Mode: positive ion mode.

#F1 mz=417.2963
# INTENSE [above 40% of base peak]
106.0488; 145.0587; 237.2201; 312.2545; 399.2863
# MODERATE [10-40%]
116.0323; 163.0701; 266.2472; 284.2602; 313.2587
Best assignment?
Fragment formulas: 266.2472 C17H32NO+, 237.2201 C16H29O+, 163.0701 C5H11N2O4+, 106.0488 C3H8NO3+. Ion C21H41N2O6+, likely [M+H]+ of C21H40N2O6; structure open. Eluted at 4.5 min.

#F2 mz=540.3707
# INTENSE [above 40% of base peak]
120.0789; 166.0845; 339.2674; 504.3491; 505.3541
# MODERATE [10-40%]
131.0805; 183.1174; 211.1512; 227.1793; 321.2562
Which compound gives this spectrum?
Mass differences fit 2 H2O to 504.3491. Composition C33H50NO5+; not identified further. This scan alone may not settle the call. Eluted at 4.6 min.

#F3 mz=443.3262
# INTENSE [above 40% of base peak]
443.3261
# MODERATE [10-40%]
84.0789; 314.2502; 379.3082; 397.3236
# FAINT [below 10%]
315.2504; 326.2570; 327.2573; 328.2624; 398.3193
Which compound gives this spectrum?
Mass differences fit CH2O2 + H2O to 379.3082. Formula: undetermined. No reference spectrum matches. Eluted at 4.6 min.

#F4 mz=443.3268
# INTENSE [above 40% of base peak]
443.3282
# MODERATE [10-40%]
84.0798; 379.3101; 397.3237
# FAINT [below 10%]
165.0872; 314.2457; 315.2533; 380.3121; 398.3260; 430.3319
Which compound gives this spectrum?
Mass differences fit CH2O2 + H2O to 379.3101. Small ions: 84.0798 C5H10N+. Formula: undetermined. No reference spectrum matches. Eluted at 4.6 min.

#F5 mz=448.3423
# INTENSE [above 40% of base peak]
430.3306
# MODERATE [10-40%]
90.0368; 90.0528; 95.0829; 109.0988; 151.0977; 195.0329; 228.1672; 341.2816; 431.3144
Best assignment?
Mass differences fit NH3 to 431.3144, H2O to 430.3306. Main product ions: 430.3306 C27H44NO3+, 341.2816 C24H37O+. Composition C27H46NO4+; not identified further. Some main peaks are unassigned, so the spectrum may be mixed. Eluted at 4.6 min.

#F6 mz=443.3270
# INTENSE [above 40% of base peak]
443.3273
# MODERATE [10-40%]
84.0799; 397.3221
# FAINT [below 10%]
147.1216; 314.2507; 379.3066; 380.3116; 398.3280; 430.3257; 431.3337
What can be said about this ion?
Small ions: 84.0799 C5H10N+. Candidate ion formulas, none certain: C24H47N2O3S+, score 0.21. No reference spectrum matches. Eluted at 4.6 min.

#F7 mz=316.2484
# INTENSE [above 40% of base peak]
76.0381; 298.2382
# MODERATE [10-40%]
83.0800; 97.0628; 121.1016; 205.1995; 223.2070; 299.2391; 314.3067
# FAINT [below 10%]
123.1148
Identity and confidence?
Composition C17H34NO4+; not identified further. This scan alone may not settle the call. Eluted at 4.6 min.

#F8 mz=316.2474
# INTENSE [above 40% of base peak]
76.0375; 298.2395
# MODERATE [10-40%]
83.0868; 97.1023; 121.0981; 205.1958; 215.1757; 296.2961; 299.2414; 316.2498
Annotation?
Composition C17H34NO4+; not identified further. Some main peaks are unassigned, so the spectrum may be mixed. Eluted at 4.6 min.

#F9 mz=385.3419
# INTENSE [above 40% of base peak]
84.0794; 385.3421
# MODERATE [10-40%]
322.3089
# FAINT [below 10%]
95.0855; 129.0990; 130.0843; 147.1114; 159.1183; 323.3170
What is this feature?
Assigned ions: 322.3089 C21H40NO+, 147.1114 C6H15N2O2+, 84.0794 C5H10N+. Ion C22H45N2O3+, likely [M+H]+ of C22H44N2O3; structure open. Class: Carboxylic acids and derivatives. Estimated probability 0.94. Eluted at 4.7 min.
Structure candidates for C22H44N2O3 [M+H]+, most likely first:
  2-amino-6-(hexadecanoylamino)hexanoic acid, CCCCCCCCCCCCCCCC(=O)NCCCCC(N)C(=O)O 18%
  Lys-C16:0, CCCCCCCCCCCCCCCC(=O)NC(CCCCN)C(=O)O 12%
  other 70%

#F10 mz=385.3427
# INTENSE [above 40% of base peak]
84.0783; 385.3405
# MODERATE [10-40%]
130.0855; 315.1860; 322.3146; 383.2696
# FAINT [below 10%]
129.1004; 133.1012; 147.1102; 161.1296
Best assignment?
Fragments: 133.1012 C10H13+, 130.0855 C6H12NO2+. Tentative composition C22H45N2O3+. Eluted at 4.7 min.

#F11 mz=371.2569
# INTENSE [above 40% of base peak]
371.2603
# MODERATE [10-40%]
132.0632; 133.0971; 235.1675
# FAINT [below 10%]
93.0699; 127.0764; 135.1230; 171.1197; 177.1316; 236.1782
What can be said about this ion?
Small ions: 93.0699 C7H9+. Formula: undetermined. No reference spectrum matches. Eluted at 4.7 min.

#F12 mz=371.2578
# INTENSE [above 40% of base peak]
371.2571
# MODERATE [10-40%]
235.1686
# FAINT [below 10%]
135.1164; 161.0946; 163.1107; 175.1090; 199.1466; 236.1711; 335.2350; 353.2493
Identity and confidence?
Mass differences fit 2 H2O to 335.2350. Fragment formulas: 335.2350 C24H31O+, 235.1686 C15H23O2+, 199.1466 C15H19+, 135.1164 C10H15+. Likely 3-oxochola-4,6-dien-24-oate, CC(CCC(=O)O)C1CCC2C3C=CC4=CC(=O)CCC4(C)C3CCC12C (C24H34O3, [M+H]+). Estimated probability 0.81. Eluted at 4.7 min.
Structure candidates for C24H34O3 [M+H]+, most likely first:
  3-oxochola-4,6-dien-24-oate, CC(CCC(=O)O)C1CCC2C3C=CC4=CC(=O)CCC4(C)C3CCC12C 81%
  C=CCC1CC2=CC(=O)CCC2(C)C2CCC3(C)C(CC(=O)O)CCC3C12 3%
  other 16%

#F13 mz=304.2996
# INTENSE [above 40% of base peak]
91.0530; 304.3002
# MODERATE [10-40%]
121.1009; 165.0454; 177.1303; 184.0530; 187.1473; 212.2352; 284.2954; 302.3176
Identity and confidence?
Fragments: 212.2352 C14H30N+, 121.1009 C9H13+, 91.0530 C7H7+. [M]+ of C21H38N; a weak lead is Benzododecinium, CCCCCCCCCCCC[N+](C)(C)Cc1ccccc1 or something close to it. Eluted at 4.7 min.

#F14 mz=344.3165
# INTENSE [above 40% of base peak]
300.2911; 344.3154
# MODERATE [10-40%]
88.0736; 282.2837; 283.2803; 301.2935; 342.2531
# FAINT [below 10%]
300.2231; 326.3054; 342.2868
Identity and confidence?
Tentative composition C20H42NO3+. Eluted at 4.8 min.

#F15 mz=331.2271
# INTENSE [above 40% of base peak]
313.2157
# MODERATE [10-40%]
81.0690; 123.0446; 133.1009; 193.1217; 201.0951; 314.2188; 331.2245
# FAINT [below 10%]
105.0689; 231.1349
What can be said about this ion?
Mass differences fit H2O to 313.2157. Tentative composition C21H31O3+. This scan alone may not settle the call. Estimated probability 0.89. Eluted at 4.8 min.
Structure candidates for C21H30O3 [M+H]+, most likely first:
  8-Hydroxy-delta-9-THC, CCCCCc1cc(O)c2c(c1)OC(C)(C)C1CC(O)C(C)=CC21 12%
  CCCCCc1cc(O)c2c(c1)OC(C)(C)C1CC=C(C)C(O)C21 5%
  11-Hydroxy-THC, CCCCCc1cc(O)c2c(c1)OC(C)(C)C1CCC(CO)=CC21 3%
  other 80%

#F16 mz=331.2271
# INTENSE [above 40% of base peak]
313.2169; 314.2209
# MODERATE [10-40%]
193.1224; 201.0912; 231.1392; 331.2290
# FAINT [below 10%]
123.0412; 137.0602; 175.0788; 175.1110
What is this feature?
Ion C21H31O3+, likely [M+H]+ of C21H30O3; structure open. Eluted at 4.8 min.

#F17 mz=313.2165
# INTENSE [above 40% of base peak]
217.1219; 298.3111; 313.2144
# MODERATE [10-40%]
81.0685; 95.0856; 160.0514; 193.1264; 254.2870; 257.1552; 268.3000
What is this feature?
Tentative composition C21H29O2+. This scan alone may not settle the call. Eluted at 4.8 min.

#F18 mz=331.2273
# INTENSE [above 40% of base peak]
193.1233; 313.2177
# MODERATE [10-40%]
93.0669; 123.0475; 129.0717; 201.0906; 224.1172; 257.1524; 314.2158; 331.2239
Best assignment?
Tentative composition C21H31O3+. Eluted at 4.8 min.

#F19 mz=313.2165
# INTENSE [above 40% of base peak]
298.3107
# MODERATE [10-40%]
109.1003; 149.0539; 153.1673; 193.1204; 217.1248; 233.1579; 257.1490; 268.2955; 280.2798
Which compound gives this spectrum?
Tentative composition C21H29O2+. This scan alone may not settle the call. Some main peaks are unassigned, so the spectrum may be mixed. Eluted at 4.9 min.

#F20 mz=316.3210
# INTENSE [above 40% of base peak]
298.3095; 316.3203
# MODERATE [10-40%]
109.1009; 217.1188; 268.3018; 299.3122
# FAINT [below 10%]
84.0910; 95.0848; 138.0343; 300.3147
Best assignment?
Mass differences fit H2O to 298.3095. Ion C19H42NO2+, likely [M+H]+ of C19H41NO2; structure open. Estimated probability 0.80. Eluted at 4.9 min.

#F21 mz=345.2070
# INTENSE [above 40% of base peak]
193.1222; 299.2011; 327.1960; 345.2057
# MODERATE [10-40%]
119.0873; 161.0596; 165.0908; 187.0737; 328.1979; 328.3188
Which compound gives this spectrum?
Mass differences fit H2O to 327.1960, CH2O2 to 299.2011. Composition C21H29O4+; not identified further. This scan alone may not settle the call. Eluted at 4.9 min.

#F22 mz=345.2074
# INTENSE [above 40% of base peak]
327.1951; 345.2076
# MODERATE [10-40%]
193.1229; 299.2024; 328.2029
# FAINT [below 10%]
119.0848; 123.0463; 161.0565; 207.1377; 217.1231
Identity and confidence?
Mass differences fit H2O to 327.1951. Small ions: 119.0848 C9H11+. Formula: undetermined. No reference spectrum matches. Eluted at 4.9 min.

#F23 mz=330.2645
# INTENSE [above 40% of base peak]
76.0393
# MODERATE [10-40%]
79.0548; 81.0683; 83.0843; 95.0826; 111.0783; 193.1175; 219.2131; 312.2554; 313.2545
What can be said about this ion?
Fragments: 83.0843 C6H11+, 76.0393 C2H6NO2+. Composition C18H36NO4+; not identified further. Eluted at 4.9 min.

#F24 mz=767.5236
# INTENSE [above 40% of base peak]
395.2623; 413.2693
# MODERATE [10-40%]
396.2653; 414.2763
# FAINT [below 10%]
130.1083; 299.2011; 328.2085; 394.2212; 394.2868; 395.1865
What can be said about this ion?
Tentative composition C48H72NaO6+. This scan alone may not settle the call. Some main peaks are unassigned, so the spectrum may be mixed. Eluted at 4.9 min.

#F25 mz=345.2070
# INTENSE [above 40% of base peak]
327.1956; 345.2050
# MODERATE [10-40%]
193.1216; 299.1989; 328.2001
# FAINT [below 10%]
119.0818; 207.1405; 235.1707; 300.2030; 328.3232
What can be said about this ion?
Mass differences fit H2O to 327.1956, CH2O2 to 299.1989. Composition C21H29O4+; not identified further. This scan alone may not settle the call. Eluted at 4.9 min.

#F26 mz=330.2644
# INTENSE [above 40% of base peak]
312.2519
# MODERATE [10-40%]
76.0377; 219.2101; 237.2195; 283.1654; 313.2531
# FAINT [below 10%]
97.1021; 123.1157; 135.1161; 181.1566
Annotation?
Mass differences fit H2O to 312.2519. Peaks explained: 312.2519 C18H34NO3+, 237.2195 C16H29O+. Ion C18H36NO4+, likely [M+H]+ of C18H35NO4; structure open. Estimated probability 0.82. Eluted at 5.0 min.
Structure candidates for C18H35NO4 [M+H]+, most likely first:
  3-hydroxyhexadecanoyl glycine, CCCCCCCCCCCCCC(O)CC(=O)NCC(=O)O 21%
  other 79%

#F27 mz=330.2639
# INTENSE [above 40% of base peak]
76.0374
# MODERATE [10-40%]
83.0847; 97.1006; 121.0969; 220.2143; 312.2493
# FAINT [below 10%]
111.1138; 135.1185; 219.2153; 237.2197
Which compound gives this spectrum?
Composition C18H36NO4+; not identified further. This scan alone may not settle the call. Some main peaks are unassigned, so the spectrum may be mixed. Eluted at 5.0 min.

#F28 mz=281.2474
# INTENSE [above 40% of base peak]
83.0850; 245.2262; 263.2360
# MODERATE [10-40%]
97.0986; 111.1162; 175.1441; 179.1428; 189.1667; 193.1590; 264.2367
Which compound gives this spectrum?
Mass differences fit H2O to 263.2360, 2 H2O to 245.2262. Peaks explained: 263.2360 C18H31O+, 245.2262 C18H29+, 83.0850 C6H11+. Ion C18H33O2+, likely [M+H]+ of C18H32O2; structure open. Class: Fatty Acyls. Estimated probability 0.82. Eluted at 5.1 min.

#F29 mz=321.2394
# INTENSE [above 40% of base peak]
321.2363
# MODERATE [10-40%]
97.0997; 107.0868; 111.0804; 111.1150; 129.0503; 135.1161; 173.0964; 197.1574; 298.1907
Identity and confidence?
Tentative composition C18H34NaO3+. This scan alone may not settle the call. Eluted at 5.1 min.

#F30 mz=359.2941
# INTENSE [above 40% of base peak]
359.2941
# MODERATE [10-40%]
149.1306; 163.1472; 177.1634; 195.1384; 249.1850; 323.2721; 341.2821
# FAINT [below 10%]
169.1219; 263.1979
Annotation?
Mass differences fit H2O to 341.2821, 2 H2O to 323.2721. Peaks explained: 341.2821 C24H37O+, 177.1634 C13H21+, 163.1472 C12H19+, 149.1306 C11H17+. Tentatively Lithocholic acid, CC(CCC(=O)O)C1CCC2C3CCC4CC(O)CCC4(C)C3CCC12C (C24H40O3, [M+H-H2O]+). Estimated probability 0.51. Eluted at 5.1 min.
Structure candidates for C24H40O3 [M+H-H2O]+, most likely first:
  Lithocholic acid, CC(CCC(=O)O)C1CCC2C3CCC4CC(O)CCC4(C)C3CCC12C 51%
  CC(CCC(=O)O)C1CCC2C3CCC4(O)CCCCC4(C)C3CCC12C 4%
  CC(CCC(=O)O)C1CCC2C3CCC4CCCC(O)C4(C)C3CCC12C 4%
  other 41%

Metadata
Species: Homo sapiens
MS platform: maXis
Material: feces
Clinical group: healthy
Method: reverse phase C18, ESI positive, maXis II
Extract: methanol-water (1:1)
Dataset: twin study
Accession: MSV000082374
